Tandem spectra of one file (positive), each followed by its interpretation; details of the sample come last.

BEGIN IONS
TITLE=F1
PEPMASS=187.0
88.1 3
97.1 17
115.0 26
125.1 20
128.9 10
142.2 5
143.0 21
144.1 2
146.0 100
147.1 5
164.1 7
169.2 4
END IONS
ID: Likely inorganic or metal-containing ion. This scan alone may not settle the call. Estimated probability 0.78. Retention 1875 s. Collision energy 35.

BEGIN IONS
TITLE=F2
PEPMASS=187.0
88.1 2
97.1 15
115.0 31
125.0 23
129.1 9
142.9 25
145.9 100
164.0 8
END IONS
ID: Likely inorganic or metal-containing ion. This scan alone may not settle the call. Estimated probability 0.78. Retention 1899 s. Collision energy 35.

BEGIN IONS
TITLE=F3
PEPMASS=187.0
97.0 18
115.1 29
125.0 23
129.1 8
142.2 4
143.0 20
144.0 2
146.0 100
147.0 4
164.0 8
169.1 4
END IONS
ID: Likely inorganic or metal-containing ion. This scan alone may not settle the call. Estimated probability 0.78. Retention 1872 s. Collision energy 35.

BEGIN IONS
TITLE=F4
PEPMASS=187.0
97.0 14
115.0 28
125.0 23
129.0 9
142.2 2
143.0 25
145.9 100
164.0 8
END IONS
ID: Likely inorganic or metal-containing ion. This scan alone may not settle the call. Estimated probability 0.78. Retention 1889 s. Collision energy 35.

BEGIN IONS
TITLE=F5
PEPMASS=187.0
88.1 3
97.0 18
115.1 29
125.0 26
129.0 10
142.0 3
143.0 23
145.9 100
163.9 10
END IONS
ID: Likely inorganic or metal-containing ion. This scan alone may not settle the call. Estimated probability 0.78. Retention 1919 s. Collision energy 35.

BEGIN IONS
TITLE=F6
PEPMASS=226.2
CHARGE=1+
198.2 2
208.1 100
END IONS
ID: The ion is C13H24NO2+. This ion alone may not settle the call. Retention 1896 s. Collision energy 35.

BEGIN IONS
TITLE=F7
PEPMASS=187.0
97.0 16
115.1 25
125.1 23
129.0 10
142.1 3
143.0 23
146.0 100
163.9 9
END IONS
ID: Likely inorganic or metal-containing ion. This scan alone may not settle the call. Estimated probability 0.78. Retention 1922 s. Collision energy 35.

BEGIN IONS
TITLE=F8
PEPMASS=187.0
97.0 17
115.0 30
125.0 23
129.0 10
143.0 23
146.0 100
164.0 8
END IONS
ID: Likely inorganic or metal-containing ion. This scan alone may not settle the call. Estimated probability 0.78. Retention 1912 s. Collision energy 35.

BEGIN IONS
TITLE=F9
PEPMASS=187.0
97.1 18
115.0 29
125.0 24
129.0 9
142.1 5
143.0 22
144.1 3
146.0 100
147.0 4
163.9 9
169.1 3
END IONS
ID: Likely inorganic or metal-containing ion. This scan alone may not settle the call. Estimated probability 0.78. Retention 1924 s. Collision energy 35.

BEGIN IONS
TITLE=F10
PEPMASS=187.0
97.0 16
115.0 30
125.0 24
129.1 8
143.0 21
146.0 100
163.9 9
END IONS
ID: Likely inorganic or metal-containing ion. This scan alone may not settle the call. Estimated probability 0.78. Retention 1881 s. Collision energy 35.

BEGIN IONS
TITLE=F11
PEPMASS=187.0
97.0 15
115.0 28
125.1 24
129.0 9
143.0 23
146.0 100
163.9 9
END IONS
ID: Likely inorganic or metal-containing ion. This scan alone may not settle the call. Estimated probability 0.78. Retention 1896 s. Collision energy 35.

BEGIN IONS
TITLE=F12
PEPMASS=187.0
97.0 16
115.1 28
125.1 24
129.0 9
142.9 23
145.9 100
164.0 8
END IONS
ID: Likely inorganic or metal-containing ion. This scan alone may not settle the call. Estimated probability 0.78. Retention 1908 s. Collision energy 35.

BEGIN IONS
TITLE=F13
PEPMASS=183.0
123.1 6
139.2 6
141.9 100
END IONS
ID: Likely inorganic or metal-containing ion. Estimated probability 0.65. Retention 1912 s. Collision energy 35.

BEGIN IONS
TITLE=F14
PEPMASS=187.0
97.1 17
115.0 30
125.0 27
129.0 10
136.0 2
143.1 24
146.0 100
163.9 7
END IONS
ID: Likely inorganic or metal-containing ion. This scan alone may not settle the call. Estimated probability 0.78. Retention 1906 s. Collision energy 35.

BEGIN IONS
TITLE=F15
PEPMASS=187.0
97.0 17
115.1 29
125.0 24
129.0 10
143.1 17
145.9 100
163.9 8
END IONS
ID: Likely inorganic or metal-containing ion. This scan alone may not settle the call. Estimated probability 0.78. Retention 1894 s. Collision energy 35.

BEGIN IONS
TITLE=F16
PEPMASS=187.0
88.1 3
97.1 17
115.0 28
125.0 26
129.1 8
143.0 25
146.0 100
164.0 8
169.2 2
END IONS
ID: Likely inorganic or metal-containing ion. This scan alone may not settle the call. Estimated probability 0.78. Retention 1914 s. Collision energy 35.

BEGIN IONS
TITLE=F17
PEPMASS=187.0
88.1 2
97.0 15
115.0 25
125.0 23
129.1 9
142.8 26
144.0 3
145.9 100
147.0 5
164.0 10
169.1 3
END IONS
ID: Likely inorganic or metal-containing ion. This scan alone may not settle the call. Estimated probability 0.78. Retention 1883 s. Collision energy 35.

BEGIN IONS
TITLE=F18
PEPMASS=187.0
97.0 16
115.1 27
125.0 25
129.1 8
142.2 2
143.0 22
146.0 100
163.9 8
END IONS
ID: Likely inorganic or metal-containing ion. This scan alone may not settle the call. Estimated probability 0.78. Retention 1903 s. Collision energy 35.

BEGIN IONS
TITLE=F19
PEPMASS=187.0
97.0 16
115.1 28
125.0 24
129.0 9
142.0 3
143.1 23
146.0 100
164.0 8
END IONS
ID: Likely inorganic or metal-containing ion. This scan alone may not settle the call. Estimated probability 0.78. Retention 1917 s. Collision energy 35.

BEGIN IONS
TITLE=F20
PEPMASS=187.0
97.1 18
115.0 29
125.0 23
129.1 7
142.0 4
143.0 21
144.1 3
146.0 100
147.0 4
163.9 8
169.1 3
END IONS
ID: Likely inorganic or metal-containing ion. This scan alone may not settle the call. Estimated probability 0.78. Retention 1886 s. Collision energy 35.

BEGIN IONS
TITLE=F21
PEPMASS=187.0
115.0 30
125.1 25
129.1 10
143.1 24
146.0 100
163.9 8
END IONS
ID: Likely inorganic or metal-containing ion. This scan alone may not settle the call. Estimated probability 0.78. Retention 1892 s. Collision energy 35.

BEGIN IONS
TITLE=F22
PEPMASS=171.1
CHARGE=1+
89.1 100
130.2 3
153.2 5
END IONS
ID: Ion formula probably C9H19N2O+. Estimated probability 0.66. Retention 1922 s. Collision energy 35.

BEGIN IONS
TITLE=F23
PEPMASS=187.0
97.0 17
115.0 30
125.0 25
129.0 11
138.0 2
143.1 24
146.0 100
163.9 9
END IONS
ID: Likely inorganic or metal-containing ion. This scan alone may not settle the call. Estimated probability 0.78. Retention 1901 s. Collision energy 35.

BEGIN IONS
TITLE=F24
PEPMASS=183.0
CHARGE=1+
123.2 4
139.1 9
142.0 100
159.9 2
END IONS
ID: Likely inorganic or metal-containing ion. Estimated probability 0.65. Retention 1869 s. Collision energy 35.

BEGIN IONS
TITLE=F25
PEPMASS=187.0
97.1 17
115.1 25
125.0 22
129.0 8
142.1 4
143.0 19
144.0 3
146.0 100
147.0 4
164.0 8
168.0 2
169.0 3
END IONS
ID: Likely inorganic or metal-containing ion. This scan alone may not settle the call. Estimated probability 0.78. Retention 1878 s. Collision energy 35.

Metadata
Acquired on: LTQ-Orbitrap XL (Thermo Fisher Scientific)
This injection: blank injection
Data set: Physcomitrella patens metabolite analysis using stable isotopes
